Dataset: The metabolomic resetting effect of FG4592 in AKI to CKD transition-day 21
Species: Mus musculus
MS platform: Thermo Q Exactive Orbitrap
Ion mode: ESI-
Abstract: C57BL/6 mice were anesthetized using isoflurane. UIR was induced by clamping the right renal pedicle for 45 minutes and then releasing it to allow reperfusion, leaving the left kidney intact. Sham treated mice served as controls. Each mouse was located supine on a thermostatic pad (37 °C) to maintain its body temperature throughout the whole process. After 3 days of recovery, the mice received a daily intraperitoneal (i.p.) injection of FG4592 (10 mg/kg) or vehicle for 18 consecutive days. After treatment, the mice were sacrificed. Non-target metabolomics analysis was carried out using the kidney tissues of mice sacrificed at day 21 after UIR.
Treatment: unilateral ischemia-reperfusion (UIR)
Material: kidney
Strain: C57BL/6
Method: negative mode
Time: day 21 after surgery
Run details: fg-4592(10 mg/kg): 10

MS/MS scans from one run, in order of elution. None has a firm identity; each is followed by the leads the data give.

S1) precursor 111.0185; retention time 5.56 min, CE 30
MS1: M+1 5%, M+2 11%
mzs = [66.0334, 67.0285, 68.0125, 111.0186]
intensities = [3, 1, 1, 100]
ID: Likely formula C4H4N2O2 ([M-H]-, ion C4H3N2O2-).

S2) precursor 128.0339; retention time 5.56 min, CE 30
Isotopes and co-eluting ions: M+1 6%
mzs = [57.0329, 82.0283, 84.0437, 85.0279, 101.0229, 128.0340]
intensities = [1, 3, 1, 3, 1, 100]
label = ["C3H5O- (C2HNO2 lost)", "C4H4NO- (CH2O2 lost)", "C4H6NO- (CO2 lost)", "C4H5O2- (HNCO lost)", "C4H5O3- (HCN lost)", "precursor"]
ID: Best ion formula, uncertain: C5H6NO3-. A better scan would help confirm this. Confidence 0.89.

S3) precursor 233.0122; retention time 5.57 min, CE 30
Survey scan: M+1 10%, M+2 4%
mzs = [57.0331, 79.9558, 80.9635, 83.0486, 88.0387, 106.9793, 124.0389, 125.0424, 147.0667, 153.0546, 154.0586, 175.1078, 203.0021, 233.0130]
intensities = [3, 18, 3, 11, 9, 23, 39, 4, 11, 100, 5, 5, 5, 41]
label = ["", "", "", "C5H7O-", "", "C2H3O3S-", "", "", "", "C8H9O3- (SO3 lost)", "", "", "C7H7O5S- (CH2O lost)", ""]
ID: Likely formula C8H10O6S ([M-H]-, ion C8H9O6S-). Likely class: Organic sulfuric acids and derivatives. Confidence 0.73.
Possible structures for C8H10O6S [M-H]- (probability): Hydroxytyrosol 3'-sulfate, O=S(=O)(O)Oc1cc(CCO)ccc1O 12%; Hydroxy Tyrosol 4-Sulfate, O=S(=O)(O)Oc1ccc(CCO)cc1O 7%; 2-(3,5-Dihydroxyphenyl)ethanol sulfate, O=S(=O)(O)Oc1cc(O)cc(CCO)c1 4%; not listed 77%

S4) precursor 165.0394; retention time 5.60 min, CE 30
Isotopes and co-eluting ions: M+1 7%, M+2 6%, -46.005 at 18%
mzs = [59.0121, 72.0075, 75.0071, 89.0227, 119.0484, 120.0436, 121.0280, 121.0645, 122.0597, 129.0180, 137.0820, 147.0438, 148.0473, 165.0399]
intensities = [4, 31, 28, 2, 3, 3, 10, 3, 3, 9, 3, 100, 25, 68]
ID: The ion is C5H9O6-.

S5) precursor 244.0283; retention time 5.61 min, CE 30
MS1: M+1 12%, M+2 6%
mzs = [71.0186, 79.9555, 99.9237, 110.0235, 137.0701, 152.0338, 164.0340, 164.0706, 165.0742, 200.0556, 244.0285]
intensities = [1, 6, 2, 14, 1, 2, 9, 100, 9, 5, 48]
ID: Candidate ion formulas, none certain: C9H10NO5S- 0.89. Top candidate: [M-H]- of C9H11NO5S. Under C9H10NO5S-: assigned ions: 200.0556 C8H10NO5-, 164.0706 C9H10NO2-, 164.0340 C8H6NO3-, 110.0235 C5H4NO2-. Losses from the precursor: SO3 to 164.0706.

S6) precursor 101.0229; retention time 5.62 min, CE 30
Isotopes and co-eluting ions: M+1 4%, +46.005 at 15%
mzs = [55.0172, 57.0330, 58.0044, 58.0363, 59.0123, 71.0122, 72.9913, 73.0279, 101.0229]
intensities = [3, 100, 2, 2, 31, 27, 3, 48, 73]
label = ["", "C3H5O- (CO2 lost)", "", "", "C2H3O2- (C2H2O lost)", "C3H3O2- (CH2O lost)", "", "C3H5O2- (CO lost)", "precursor"]
ID: The ion is C4H5O3-. A better scan would help confirm this. Confidence 0.96.

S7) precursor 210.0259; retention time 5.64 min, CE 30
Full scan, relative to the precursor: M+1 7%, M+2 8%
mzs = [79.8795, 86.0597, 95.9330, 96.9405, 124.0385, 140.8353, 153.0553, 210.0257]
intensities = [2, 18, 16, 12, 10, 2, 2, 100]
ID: Candidate ion formulas, none certain: C6H12NO3S2- 0.83. Top candidate: [M-H]- of C6H13NO3S2. Under C6H12NO3S2-: assigned ions: 124.0385 C6H6NO2-, 96.9405 HO2S2-, 86.0597 C4H8NO-.

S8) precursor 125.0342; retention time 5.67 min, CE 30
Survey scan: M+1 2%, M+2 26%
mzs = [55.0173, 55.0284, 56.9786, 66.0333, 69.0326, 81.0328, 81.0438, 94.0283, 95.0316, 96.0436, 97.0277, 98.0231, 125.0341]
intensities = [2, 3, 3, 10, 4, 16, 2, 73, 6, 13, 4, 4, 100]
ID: Likely formula C5H6N2O2 ([M-H]-, ion C5H5N2O2-).

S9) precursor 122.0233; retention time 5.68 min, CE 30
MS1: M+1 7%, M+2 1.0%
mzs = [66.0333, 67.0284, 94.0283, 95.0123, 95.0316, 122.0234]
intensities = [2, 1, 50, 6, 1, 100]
label = ["C4H4N- (C2O2 lost)", "", "C5H4NO- (CO lost)", "C5H3O2- (HCN lost)", "", "precursor"]
ID: Likely formula C6H5NO2 ([M-H]-, ion C6H4NO2-). Confidence 0.89.

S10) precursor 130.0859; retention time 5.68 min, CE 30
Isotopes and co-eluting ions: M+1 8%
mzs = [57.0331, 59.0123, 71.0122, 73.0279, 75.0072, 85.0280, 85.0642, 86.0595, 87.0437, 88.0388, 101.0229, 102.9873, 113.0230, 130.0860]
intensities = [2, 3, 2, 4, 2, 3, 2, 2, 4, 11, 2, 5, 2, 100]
label = ["C3H5O- (C3H7NO lost)", "C2H3O2- (C4H9N lost)", "C3H3O2- (C3H9N lost)", "C3H5O2- (C3H7N lost)", "", "C4H5O2- (C2H7N lost)", "C5H9O- (CH3NO lost)", "C4H8NO- (C2H4O lost)", "C4H7O2- (C2H5N lost)", "C3H6NO2- (C3H6 lost)", "", "", "", "precursor"]
ID: Likely formula C6H13NO2 ([M-H]-, ion C6H12NO2-). Confidence 0.86.

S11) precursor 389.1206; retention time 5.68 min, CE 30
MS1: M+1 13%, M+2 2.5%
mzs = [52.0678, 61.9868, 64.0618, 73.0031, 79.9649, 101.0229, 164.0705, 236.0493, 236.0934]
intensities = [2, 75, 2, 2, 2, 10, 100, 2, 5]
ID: Unassigned.

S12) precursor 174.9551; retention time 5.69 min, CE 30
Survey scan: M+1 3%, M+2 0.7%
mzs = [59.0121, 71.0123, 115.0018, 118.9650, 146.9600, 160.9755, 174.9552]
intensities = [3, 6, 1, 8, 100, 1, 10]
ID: Likely inorganic or metal-containing ion. Confidence 0.80.

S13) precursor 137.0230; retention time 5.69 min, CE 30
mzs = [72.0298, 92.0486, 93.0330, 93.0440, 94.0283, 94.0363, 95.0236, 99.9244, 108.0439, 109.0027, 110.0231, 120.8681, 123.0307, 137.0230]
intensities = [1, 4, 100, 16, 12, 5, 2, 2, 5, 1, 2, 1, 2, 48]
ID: Candidate ion formulas, none certain: C7H5O3- 0.80. Top candidate: [M-H]- of C7H6O3. Losses from the precursor: CO2 to 93.0330. The spectrum may be mixed.

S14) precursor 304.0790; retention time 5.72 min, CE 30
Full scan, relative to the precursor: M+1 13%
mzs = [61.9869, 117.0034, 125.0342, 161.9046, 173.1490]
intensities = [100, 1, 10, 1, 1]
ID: Best ion formula, uncertain: C13H15NNaO6-. This ion alone may not settle the call. Confidence 0.83.

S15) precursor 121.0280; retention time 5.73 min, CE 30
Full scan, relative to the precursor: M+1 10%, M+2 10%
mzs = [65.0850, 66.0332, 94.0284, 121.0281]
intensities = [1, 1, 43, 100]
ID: Best ion formula, uncertain: C7H5O2-. A better scan would help confirm this.

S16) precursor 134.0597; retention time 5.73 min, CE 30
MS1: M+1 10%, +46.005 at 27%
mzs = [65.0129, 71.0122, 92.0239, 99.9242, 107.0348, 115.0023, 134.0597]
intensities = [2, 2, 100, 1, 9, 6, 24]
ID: Best ion formula, uncertain: C8H8NO-. Confidence 0.75.

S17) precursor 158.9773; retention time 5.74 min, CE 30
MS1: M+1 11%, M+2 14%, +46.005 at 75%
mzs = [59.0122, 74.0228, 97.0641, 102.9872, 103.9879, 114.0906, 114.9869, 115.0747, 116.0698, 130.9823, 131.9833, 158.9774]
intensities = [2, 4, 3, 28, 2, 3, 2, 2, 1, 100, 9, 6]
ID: Probably not a sample metabolite as such: magnesium adduct ion, MgC3H3O6-. Confidence 0.86.

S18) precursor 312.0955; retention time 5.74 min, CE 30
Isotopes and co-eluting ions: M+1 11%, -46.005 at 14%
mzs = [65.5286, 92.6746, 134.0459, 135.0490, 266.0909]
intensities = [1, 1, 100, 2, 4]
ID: The ion is C11H14N5O6-. Likely class: Purine nucleosides. Confidence 1.00.

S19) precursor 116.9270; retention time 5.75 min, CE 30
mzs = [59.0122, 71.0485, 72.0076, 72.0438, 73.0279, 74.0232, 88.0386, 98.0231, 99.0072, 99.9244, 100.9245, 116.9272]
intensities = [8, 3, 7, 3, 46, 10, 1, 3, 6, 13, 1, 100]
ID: Unassigned.

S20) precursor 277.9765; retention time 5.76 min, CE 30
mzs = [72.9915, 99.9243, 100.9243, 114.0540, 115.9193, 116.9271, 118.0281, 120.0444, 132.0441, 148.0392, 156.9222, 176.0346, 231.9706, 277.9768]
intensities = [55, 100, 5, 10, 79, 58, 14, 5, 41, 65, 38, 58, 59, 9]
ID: Losses from the precursor: CH2O2 to 231.9706. Low-mass fragments fit 72.9915 C2HO3-.

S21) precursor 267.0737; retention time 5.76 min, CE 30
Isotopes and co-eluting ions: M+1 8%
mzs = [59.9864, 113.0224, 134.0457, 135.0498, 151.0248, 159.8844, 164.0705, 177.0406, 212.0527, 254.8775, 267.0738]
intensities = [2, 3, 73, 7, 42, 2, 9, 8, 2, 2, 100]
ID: Candidate ion formulas, none certain: C10H11N4O5- 0.35; C8H16N2O6P- 0.32.

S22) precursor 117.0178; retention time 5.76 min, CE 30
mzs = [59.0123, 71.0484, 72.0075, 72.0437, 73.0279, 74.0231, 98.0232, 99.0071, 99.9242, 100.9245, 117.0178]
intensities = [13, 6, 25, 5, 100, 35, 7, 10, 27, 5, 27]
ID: Losses from the precursor: CO2 to 73.0279. Low-mass fragments fit 73.0279 C3H5O2-, 72.0075 C2H2NO2-, 59.0123 C2H3O2-. The spectrum may be mixed.

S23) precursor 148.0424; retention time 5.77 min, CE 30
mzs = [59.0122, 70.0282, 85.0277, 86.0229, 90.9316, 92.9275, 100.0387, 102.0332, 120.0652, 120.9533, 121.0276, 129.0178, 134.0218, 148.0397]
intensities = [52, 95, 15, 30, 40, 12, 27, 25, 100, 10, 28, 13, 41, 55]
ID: Losses from the precursor: CH4S to 100.0387. Low-mass fragments fit 86.0229 C3H4NO2-, 70.0282 C3H4NO-, 59.0122 C2H3O2-.

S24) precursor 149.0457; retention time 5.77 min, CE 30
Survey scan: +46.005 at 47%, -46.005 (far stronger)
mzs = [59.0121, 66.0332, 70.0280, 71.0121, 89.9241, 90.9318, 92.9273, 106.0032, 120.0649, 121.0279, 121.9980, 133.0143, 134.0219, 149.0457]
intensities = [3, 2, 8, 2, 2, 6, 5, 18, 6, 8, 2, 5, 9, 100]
label = ["", "C4H4N- (C2HN3O lost)", "", "", "", "", "", "C4N3O- (C2H5N lost)", "", "", "", "", "", "precursor"]
ID: Best ion formula, uncertain: C6H5N4O-. Confidence 0.64.

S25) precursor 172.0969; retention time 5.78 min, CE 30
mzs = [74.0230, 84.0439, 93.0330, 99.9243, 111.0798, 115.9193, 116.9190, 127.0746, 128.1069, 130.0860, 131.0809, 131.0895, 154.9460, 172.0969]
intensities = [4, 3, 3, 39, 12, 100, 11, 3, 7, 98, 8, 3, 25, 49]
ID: Likely formula C8H15NO3 ([M-H]-, ion C8H14NO3-). The spectrum may be mixed.

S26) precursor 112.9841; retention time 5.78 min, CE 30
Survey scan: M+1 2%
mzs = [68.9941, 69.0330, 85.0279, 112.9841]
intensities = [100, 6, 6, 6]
label = ["CF3- (CO2 lost)", "", "", "precursor"]
ID: [M-H]- of C2HF3O2, probably Trifluoroacetic acid, O=C(O)C(F)(F)F. Confidence 0.82.
Possible structures for C2HF3O2 [M-H]- (probability): Trifluoroacetic acid, O=C(O)C(F)(F)F 82%; not listed 18%

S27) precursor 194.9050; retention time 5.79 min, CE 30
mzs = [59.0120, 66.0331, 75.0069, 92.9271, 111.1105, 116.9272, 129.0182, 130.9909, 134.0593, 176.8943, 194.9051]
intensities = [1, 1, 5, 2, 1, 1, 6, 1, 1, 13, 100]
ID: Likely inorganic or metal-containing ion. Confidence 0.80.

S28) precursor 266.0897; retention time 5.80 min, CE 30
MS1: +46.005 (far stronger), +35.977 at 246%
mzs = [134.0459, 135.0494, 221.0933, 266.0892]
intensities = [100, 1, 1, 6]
label = ["C5H4N5-", "", "", "precursor"]
ID: Tentatively Adenosine, Nc1ncnc2c1ncn2C1OC(CO)C(O)C1O (C10H13N5O4, [M-H]-). This ion alone may not settle the call. Confidence 0.67.

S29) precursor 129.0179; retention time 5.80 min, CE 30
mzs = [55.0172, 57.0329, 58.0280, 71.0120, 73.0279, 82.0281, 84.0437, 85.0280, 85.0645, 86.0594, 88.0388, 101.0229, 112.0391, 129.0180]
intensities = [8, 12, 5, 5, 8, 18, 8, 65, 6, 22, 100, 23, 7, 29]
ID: The ion is C5H5O4-. The spectrum may be mixed.
